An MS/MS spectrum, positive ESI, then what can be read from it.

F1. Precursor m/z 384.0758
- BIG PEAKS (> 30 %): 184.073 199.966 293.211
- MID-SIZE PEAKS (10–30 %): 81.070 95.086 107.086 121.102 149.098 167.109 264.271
Small ions: 121.102 C9H13+, 107.086 C8H11+, 95.086 C7H11+, 81.070 C6H9+. No confident formula. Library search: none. Retention time: 282 s.

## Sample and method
Species: Homo sapiens
Mass spectrometer: Q Exactive
Study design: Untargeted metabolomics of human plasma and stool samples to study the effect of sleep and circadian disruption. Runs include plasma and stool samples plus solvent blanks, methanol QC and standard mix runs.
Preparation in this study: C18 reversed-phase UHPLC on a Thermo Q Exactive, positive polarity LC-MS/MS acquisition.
Material: blood plasma
Method: C18 RP-UHPLC, positive mode, Q Exactive
Project: ONR HumanStudy
